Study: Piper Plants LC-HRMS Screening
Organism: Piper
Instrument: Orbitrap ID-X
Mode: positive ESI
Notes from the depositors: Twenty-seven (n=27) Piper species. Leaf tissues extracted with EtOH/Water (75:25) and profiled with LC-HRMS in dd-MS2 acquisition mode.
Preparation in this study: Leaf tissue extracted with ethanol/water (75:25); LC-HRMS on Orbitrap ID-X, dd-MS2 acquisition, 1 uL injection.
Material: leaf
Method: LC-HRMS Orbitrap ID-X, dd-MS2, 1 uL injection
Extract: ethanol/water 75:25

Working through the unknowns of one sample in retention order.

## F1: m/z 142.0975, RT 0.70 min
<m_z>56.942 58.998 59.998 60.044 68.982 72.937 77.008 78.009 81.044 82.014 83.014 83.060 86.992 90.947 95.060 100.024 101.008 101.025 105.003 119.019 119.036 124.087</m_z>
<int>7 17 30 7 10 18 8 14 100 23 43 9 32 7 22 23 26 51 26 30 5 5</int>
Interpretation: Tentatively Histidinol, NC(CO)Cc1c[nH]cn1 or a related isomer (C6H11N3O, [M+H]+). Much of the strong signal is not assigned to this ion.

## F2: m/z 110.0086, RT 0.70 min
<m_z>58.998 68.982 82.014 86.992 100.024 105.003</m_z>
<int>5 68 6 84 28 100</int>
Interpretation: Likely magnesium adduct ion: MgC3H4NO2+.

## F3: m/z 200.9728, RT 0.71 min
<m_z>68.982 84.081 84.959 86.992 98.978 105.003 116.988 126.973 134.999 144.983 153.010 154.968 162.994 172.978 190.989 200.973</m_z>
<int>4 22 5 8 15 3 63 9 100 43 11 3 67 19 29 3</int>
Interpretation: Losses from the precursor: CO to 172.978.

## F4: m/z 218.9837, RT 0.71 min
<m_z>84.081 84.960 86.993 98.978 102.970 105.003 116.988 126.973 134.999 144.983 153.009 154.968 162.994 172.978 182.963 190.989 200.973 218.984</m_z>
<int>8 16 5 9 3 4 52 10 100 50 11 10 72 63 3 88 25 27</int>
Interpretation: Likely calcium adduct ion: CaC8H5NO4+. A better scan would help confirm this.

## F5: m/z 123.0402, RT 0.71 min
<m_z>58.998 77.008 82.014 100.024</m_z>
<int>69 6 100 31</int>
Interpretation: Likely magnesium adduct ion: MgC4H7N2O+.

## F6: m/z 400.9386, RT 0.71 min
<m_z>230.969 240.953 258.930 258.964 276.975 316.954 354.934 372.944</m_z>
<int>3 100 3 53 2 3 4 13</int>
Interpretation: Reads as inorganic or metal-containing ion.

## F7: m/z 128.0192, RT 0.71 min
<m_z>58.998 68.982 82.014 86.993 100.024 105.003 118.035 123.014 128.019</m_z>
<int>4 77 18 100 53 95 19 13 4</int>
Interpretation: Likely magnesium adduct ion: MgC3H6NO3+.

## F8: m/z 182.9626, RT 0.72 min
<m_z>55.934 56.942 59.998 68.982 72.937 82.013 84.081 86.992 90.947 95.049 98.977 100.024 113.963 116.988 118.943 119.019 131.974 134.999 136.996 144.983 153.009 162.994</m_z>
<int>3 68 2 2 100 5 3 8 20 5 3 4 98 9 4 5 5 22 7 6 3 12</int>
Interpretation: Tentative composition C11ClO+. This ion alone may not settle the call. Much of the strong signal is not assigned to this ion.

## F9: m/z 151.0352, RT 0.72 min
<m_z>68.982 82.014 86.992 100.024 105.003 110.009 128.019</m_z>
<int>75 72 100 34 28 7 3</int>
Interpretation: Likely magnesium adduct ion: MgC5H7N2O2+.

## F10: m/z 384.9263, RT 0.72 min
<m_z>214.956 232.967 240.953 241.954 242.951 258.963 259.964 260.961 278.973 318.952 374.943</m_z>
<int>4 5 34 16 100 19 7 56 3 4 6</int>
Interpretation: Reads as inorganic or metal-containing ion.

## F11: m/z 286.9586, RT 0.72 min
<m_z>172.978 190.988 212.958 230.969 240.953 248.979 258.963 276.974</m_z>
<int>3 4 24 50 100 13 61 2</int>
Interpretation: Reads as inorganic or metal-containing ion.

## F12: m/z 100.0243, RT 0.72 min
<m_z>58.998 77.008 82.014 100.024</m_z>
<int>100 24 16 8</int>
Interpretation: Likely magnesium adduct ion: MgC2H6NO2+.

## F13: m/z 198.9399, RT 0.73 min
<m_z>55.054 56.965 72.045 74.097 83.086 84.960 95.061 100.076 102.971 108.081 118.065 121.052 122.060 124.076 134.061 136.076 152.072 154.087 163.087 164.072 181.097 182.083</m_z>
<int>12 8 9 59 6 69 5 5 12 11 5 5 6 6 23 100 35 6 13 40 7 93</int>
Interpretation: No confident match or formula.

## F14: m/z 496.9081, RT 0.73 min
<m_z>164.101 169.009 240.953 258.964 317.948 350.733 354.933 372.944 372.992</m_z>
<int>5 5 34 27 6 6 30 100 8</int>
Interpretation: Reads as inorganic or metal-containing ion.

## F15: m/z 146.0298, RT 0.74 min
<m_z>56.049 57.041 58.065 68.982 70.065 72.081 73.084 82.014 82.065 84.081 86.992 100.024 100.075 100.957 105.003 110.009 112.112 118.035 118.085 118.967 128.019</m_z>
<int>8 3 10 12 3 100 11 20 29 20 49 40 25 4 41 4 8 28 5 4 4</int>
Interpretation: Likely magnesium adduct ion: MgC3H8NO4+.

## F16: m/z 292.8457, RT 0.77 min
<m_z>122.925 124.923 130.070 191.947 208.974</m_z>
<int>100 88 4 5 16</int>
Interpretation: Reads as inorganic or metal-containing ion. A better scan would help confirm this.

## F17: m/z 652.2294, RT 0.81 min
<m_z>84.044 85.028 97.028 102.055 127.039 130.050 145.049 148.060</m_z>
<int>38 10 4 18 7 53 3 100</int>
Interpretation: Low-mass fragments fit 148.060 C5H10NO4+, 130.050 C5H8NO3+, 127.039 C6H7O3+, 102.055 C4H8NO2+, 85.028 C4H5O2+, 84.044 C4H6NO+.

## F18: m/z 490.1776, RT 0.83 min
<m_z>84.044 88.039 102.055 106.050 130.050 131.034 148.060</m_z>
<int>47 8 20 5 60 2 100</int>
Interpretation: Likely magnesium adduct ion: MgC17H30N4O11+.

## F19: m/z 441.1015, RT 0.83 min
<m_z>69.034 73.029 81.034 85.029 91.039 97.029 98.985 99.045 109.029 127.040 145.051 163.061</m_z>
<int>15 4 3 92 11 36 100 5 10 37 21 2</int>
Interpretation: C12H26O15P+; most likely C12H25O15P as [M+H]+. No structure assigned.
Peaks:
69.034 C4H5O+
85.029 C4H5O2+
91.039 C3H7O3+
97.029 C5H5O2+
98.985 H4O4P+
99.045 C5H7O2+
109.029 C6H5O2+
127.040 C6H7O3+

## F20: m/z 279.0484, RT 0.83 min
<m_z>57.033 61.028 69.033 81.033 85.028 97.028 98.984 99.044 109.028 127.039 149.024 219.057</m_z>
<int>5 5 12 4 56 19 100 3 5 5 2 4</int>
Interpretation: [M+H]+ of C6H15O10P; best candidate, uncertain: O=P(O)(O)OC(O)C(O)C(O)C(O)C(O)CO. Likely class: Organic phosphoric acids and derivatives.
Peaks:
57.033 C3H5O+
61.028 C2H5O2+
69.033 C4H5O+
81.033 C5H5O+
85.028 C4H5O2+
97.028 C5H5O2+
98.984 H4O4P+
109.028 C6H5O2+
127.039 C6H7O3+
Possible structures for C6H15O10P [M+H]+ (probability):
O=P(O)(O)OC(O)C(O)C(O)C(O)C(O)CO, p=0.54
none of these, p=0.46

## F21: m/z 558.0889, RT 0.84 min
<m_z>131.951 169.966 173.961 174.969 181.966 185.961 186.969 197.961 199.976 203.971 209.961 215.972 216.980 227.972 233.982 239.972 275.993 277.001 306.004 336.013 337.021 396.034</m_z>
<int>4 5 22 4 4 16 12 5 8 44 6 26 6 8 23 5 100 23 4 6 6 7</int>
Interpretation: Reads as inorganic or metal-containing ion. A better scan would help confirm this.

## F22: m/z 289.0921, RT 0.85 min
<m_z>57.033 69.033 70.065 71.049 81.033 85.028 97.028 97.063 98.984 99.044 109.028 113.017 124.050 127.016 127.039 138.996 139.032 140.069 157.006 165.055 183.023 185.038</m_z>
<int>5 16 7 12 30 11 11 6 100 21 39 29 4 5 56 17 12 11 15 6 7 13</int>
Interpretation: Tentative composition C12H17O8+. Much of the strong signal is not assigned to this ion.
